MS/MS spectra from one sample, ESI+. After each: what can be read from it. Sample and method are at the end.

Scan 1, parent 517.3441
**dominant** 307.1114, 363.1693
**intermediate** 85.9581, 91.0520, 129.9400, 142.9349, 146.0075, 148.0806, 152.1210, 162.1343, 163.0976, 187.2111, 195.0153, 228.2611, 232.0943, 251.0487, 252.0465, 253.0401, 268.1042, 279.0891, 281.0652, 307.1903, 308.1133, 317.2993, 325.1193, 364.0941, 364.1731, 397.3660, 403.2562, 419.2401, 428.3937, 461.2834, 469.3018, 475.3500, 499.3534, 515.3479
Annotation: The ion is C31H50O4P+. This scan alone may not settle the call. Retention time: 10.4 min.

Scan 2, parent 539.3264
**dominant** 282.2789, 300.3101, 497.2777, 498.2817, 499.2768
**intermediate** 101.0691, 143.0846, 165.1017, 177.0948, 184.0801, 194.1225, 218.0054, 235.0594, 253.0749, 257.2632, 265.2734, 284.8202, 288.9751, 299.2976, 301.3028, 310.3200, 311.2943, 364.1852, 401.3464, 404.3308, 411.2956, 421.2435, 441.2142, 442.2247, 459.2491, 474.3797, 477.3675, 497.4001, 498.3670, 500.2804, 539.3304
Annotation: Tentative composition C31H49NaO4P+. Another ion of the same compound would help confirm this. Retention time: 10.4 min.

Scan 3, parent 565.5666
**dominant** 282.2794 [C18H36NO+], 310.3111 [C20H40NO+]
**intermediate** 148.0565, 159.0811, 281.2955 [C18H37N2+], 282.1154, 282.3140 [C19H40N+], 283.2820, 292.2930, 299.3054 [C18H39N2O+], 300.3086, 309.3258 [C20H41N2+], 311.3164, 327.3374 [C20H43N2O+], 359.1688, 425.4088 [C26H53N2O2+ loss of C10H20], 437.3730, 562.3279, 562.5244
**minor** 116.9832, 218.1054, 267.7041, 284.2720, 284.8841, 308.3030, 310.3727, 311.2314, 312.8712, 328.3419, 349.1544, 362.2192, 381.0489, 381.8798, 421.2364, 482.3581, 562.4646
Annotation: [M+H]+ of C36H72N2O2; probably N-[2-(hexadecanoylamino)ethyl]octadecanamide, CCCCCCCCCCCCCCCCCC(=O)NCCNC(=O)CCCCCCCCCCCCCCC or a near isomer. Confidence 0.70. Retention time: 10.4 min.
Structure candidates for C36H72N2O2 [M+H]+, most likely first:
- N-[2-(hexadecanoylamino)ethyl]octadecanamide, CCCCCCCCCCCCCCCCCC(=O)NCCNC(=O)CCCCCCCCCCCCCCC 70%
- other 30%

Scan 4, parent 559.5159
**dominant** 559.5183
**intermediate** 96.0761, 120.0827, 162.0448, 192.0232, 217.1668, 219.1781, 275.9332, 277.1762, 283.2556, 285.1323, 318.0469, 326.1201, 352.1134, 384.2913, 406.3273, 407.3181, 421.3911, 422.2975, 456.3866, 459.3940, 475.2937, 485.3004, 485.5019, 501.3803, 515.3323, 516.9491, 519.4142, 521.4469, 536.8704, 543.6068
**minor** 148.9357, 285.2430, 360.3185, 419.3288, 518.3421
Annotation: Tentative composition C34H68N2NaO2+. Another ion of the same compound would help confirm this. Retention time: 10.4 min.

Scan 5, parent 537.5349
**dominant** 281.2964 [C18H37N2+], 282.2794 [C18H36NO+], 283.2828
**intermediate** 93.0662 [C2H9N2O2+], 95.0837, 253.2635 [C16H33N2+], 254.2490 [C16H32NO+], 284.2826, 299.3042 [C18H39N2O+], 300.3076, 310.3107 [C20H40NO+], 426.7951, 497.2769
**minor** 48.9598, 86.0999, 105.9798, 111.0530, 132.1058, 142.9469, 152.1432, 171.0264, 174.1503, 177.1267 [C12H17O+], 184.8903, 224.2337, 224.9100, 226.0263, 282.3232, 283.3249, 297.1835, 307.1070, 311.3028, 369.2446, 432.3985, 441.2210, 463.2627
Annotation: Tentative composition C34H69N2O2+. Confidence 0.61. Retention time: 10.5 min.
Structure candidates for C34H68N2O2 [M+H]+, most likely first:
- N-[2-(hexadecanoylamino)ethyl]hexadecanamide, CCCCCCCCCCCCCCCC(=O)NCCNC(=O)CCCCCCCCCCCCCCC 29%
- 2-hexyl-N-[2-(2-hexyldecanoylamino)ethyl]decanamide, CCCCCCCCC(CCCCCC)C(=O)NCCNC(=O)C(CCCCCC)CCCCCCCC 3%
- other 68%

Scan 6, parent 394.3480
**dominant** 134.0971 [C9H12N+], 394.3464 [C28H44N+ precursor]
**intermediate** 106.0637 [C7H8N+], 135.0997, 135.1234, 226.9536, 266.2911, 270.1098, 313.1947, 322.2512 [C23H32N+ loss of C5H12], 323.2615, 351.3456
**minor** 81.0682, 149.0280, 156.0767, 156.8500, 197.1169, 206.1919, 253.1857, 260.1217, 283.2357, 310.3446, 324.2670, 333.0601, 355.2576, 392.3357
Annotation: Tentatively DODPA, CC(C)(C)CC(C)(C)c1ccc(Nc2ccc(C(C)(C)CC(C)(C)C)cc2)cc1 or a related isomer (C28H43N, [M+H]+). Likely class: Benzene and substituted derivatives. Confidence 0.58. Retention time: 10.6 min.
Structure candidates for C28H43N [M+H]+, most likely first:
- DODPA, CC(C)(C)CC(C)(C)c1ccc(Nc2ccc(C(C)(C)CC(C)(C)C)cc2)cc1 43%
- CCC(C)CC(C)(C)c1ccc(Nc2ccc(C(C)(C)CC(C)(C)C)cc2)cc1 4%
- other 53%

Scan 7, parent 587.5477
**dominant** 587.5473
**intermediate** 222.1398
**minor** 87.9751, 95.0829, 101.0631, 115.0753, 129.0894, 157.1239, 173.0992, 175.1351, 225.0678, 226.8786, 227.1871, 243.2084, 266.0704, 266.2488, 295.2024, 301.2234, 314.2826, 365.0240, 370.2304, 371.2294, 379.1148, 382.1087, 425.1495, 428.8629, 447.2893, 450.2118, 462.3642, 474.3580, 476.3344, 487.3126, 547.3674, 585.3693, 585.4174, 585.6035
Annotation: Tentative composition C36H72N2NaO2+. Another ion of the same compound would help confirm this. Retention time: 10.8 min.

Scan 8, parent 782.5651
**dominant** 184.0740, 723.4969 [C41H72O8P+ loss of C3H9N], 782.5687 [C44H81NO8P+ precursor]
**intermediate** 81.0681, 86.0946, 87.0411, 111.0760, 124.9971, 133.0831, 146.9822, 164.0052, 178.9753, 184.1113 [C13H14N+], 185.0773, 194.9765, 195.0086, 216.9266, 227.1302, 229.1931 [C17H25+], 233.1736 [C12H25O4+], 246.1624, 258.8152, 261.1743, 283.0415, 361.2776, 439.0871, 564.5262, 577.5258 [C34H74O4P+], 578.5255, 598.5630, 599.5004 [C39H67O4+ loss of C5H14NO4P], 599.5954, 659.4739, 722.4839, 724.4878 [C40H71NO8P+ loss of C4H10], 725.4955
Annotation: Probably PC 36:4, C44H80NO8P, as [M+H]+. Confidence 0.79. Retention time: 10.8 min.

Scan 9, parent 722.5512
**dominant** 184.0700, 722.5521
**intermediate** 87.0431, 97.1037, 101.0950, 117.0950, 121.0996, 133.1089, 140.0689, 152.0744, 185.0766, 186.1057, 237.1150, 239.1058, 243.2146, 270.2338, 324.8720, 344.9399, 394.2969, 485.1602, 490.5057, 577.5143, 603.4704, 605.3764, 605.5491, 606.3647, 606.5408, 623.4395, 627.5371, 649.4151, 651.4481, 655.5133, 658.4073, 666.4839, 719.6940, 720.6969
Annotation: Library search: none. No formula scored well. Precursor loses C4H8 to 666.4839. Low-mass fragments fit 87.0431 C4H7O2+. Retention time: 10.9 min.

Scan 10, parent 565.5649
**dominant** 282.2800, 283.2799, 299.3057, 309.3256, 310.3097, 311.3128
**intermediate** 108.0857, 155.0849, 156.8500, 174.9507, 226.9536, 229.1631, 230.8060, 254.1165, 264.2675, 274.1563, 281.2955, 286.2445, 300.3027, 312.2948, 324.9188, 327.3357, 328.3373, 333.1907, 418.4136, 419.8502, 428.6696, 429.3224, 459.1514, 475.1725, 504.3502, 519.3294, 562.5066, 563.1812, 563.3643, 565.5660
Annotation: The ion is C36H73N2O2+. This scan alone may not settle the call. Retention time: 10.9 min.

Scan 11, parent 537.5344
**dominant** 282.2798 [C18H36NO+], 283.2825
**intermediate** 124.8404, 133.0860, 135.0032, 138.0879, 173.0992, 195.2042, 207.0434, 213.1488, 228.0809, 235.0259, 253.9834, 254.2464 [C16H32NO+], 264.2656 [C18H34N+], 274.2813, 281.2923 [C18H37N2+], 284.2803, 299.3046 [C18H39N2O+], 299.3324 [C20H43O+], 309.2704, 328.3244, 334.3491, 341.2065, 345.2465, 374.3498, 381.8057, 438.3669, 438.4334, 479.3196, 495.3894, 502.5071, 523.4916, 534.3171, 534.4734, 537.5272 [C34H69N2O2+ precursor]
Annotation: Tentative composition C34H69N2O2+. This scan alone may not settle the call. Confidence 0.77. Retention time: 11.1 min.
Structure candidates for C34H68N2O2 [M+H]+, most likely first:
- N-[2-(hexadecanoylamino)ethyl]hexadecanamide, CCCCCCCCCCCCCCCC(=O)NCCNC(=O)CCCCCCCCCCCCCCC 21%
- 2-hexyl-N-[2-(2-hexyldecanoylamino)ethyl]decanamide, CCCCCCCCC(CCCCCC)C(=O)NCCNC(=O)C(CCCCCC)CCCCCCCC 3%
- other 76%

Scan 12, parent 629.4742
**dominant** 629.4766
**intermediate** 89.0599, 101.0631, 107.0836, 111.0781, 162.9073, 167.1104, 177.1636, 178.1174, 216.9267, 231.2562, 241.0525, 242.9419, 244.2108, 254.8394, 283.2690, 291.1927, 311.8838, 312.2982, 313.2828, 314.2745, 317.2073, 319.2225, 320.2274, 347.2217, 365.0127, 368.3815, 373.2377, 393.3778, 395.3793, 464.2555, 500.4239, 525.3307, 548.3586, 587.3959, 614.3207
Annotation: Tentative composition C37H66NaO6+. Another ion of the same compound would help confirm this. Retention time: 11.2 min.

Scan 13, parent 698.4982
**dominant** 119.0844 [C9H11+]
**intermediate** 87.0434 [C4H7O2+], 95.0826, 108.0898, 117.0655, 119.1149, 120.0879, 121.0624, 125.0537, 129.0533 [C6H9O3+], 133.0654 [C9H9O+], 135.0788 [C9H11O+], 184.0724, 200.9506, 201.1338, 249.0810, 258.2399 [C15H32NO2+], 263.1344, 264.2672 [C18H34N+], 280.2626 [C18H34NO+], 299.3083, 303.1760 [C22H23O+], 311.2873, 413.3243 [C24H45O5+], 414.3329, 420.2249, 442.8106, 541.5140, 555.4429, 582.9958, 583.3367, 629.4754 [C39H65O6+ loss of C3H3NO], 630.4808, 654.5825, 681.4735 [C42H65O7+ loss of NH3], 694.6281
Annotation: Tentative composition C42H68NO7+. Confidence 0.60. Retention time: 11.2 min.

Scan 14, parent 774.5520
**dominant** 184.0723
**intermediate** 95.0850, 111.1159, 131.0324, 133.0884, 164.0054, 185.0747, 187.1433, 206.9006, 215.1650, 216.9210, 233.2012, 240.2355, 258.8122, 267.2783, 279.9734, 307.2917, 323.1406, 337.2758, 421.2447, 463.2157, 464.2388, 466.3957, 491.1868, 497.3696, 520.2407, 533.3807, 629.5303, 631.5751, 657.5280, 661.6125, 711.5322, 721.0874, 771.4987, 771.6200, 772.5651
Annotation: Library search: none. No formula scored well. Low-mass fragments fit 111.1159 C8H15+, 95.0850 C7H11+. Retention time: 11.3 min.

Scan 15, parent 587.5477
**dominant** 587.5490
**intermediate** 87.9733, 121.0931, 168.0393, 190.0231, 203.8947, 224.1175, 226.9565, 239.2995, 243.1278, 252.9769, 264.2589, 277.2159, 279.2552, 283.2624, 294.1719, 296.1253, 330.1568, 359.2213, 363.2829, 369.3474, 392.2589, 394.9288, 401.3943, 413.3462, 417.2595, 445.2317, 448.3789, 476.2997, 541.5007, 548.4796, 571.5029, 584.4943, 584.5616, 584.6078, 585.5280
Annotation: Tentative composition C36H72N2NaO2+. Another ion of the same compound would help confirm this. Retention time: 11.3 min.

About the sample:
Study organism: Homo sapiens
Mass spectrometer: maXis
Preparation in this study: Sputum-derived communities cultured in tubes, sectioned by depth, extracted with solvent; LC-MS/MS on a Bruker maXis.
Run details: material: sputum culture section; treatment: tobramycin
Data set: 3D WinCF Tubes
Accession: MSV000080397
